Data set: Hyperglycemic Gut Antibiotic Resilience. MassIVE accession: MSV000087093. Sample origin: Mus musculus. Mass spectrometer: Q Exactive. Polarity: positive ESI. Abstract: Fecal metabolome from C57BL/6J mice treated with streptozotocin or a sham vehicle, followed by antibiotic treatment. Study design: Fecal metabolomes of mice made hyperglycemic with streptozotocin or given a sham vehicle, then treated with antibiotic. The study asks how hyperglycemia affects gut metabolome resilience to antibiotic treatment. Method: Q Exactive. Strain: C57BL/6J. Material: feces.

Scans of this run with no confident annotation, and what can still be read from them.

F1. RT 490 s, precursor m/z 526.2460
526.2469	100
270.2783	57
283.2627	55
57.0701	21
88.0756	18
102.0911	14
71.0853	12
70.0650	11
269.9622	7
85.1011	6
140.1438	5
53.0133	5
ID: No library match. Ranked ion formulas (unconfirmed): C26H40NO8S+, score 0.76. If C26H40NO8S+: fragments: 283.2627 C18H35O2+, 140.1438 C9H18N+, 102.0911 C5H12NO+, 88.0756 C4H10NO+, 85.1011 C6H13+, 71.0853 C5H11+, 70.0650 C4H8N+, 57.0701 C4H9+.

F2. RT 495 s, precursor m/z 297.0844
297.0844	100	precursor
279.0737	92	C14H10F3N2O+
264.0504	24	C13H7F3N2O+•
283.0298	18
279.2310	14
267.0001	14
259.0683	12
57.0701	12	C4H9+
84.0807	11	C5H10N+
73.0469	9
67.0544	9	C5H7+
109.1010	9
225.0434	8
97.0648	7	C6H9O+
69.0697	7	C5H9+
81.0699	6	C6H9+
96.8883	6
53.9202	6
ID: [M+H]+ of C14H11F3N2O2, probably Flunixin, Cc1c(Nc2ncccc2C(=O)O)cccc1C(F)(F)F. This scan alone may not settle the call. (p = 0.79).
Possible structures for C14H11F3N2O2 [M+H]+ (probability): Flunixin, Cc1c(Nc2ncccc2C(=O)O)cccc1C(F)(F)F: 79%; Cc1ccc(C(F)(F)F)cc1Nc1ncccc1C(=O)O: 3%; none of these: 18%

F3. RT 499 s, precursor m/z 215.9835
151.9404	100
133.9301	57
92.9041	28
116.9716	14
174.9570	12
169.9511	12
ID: Reads as inorganic or metal-containing ion. (p = 0.80)

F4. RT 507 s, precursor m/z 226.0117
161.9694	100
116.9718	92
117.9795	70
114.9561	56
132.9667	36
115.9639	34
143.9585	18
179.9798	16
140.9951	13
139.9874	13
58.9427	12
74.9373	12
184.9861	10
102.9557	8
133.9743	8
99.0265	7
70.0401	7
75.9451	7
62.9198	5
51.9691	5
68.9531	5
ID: Reads as inorganic or metal-containing ion. (p = 0.80)

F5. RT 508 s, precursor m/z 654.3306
637.3038	100	C33H51O8P2+
581.2403	44	C29H43O8P2+
337.0231	34	C11H15O8P2+
57.0700	28	C4H9+
83.0490	28	C5H7O+
147.1168	21	C11H15+
393.0858	15	C15H23O8P2+
525.1784	15	C25H35O8P2+
469.1183	7	C21H27O8P2+
239.0465	7	C11H12O4P+
91.0540	6	C7H7+
151.0152	5	C4H8O4P+
175.0154	5	C6H8O4P+
105.0696	4
524.7173	3
141.0702	3
159.0810	3
458.7650	3
276.1038	3
ID: Tentatively CC(C)(C)c1ccc(OP2(=O)OCC3(CO2)COP(=O)(Oc2ccc(C(C)(C)C)cc2C(C)(C)C)OC3)c(C(C)(C)C)c1 (C33H50O8P2, [M+NH4]+). (p = 0.51).
Possible structures for C33H50O8P2 [M+NH4]+ (probability): CC(C)(C)c1ccc(OP2(=O)OCC3(CO2)COP(=O)(Oc2ccc(C(C)(C)C)cc2C(C)(C)C)OC3)c(C(C)(C)C)c1: 51%; none of these: 49%

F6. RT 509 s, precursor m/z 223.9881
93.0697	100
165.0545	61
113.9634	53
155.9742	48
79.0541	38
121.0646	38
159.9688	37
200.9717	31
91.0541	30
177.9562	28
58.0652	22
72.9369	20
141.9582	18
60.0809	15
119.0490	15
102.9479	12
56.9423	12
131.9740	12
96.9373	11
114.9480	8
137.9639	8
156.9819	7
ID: Reads as inorganic or metal-containing ion. (p = 0.80)

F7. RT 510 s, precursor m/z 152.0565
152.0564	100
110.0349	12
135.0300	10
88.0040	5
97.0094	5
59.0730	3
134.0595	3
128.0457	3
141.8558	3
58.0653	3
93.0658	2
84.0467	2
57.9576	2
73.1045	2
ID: Composition C5H6N5O+; not identified further. This scan alone may not settle the call.

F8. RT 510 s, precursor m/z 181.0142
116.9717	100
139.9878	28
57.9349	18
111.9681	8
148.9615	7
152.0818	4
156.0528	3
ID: Reads as inorganic or metal-containing ion. (p = 0.80)
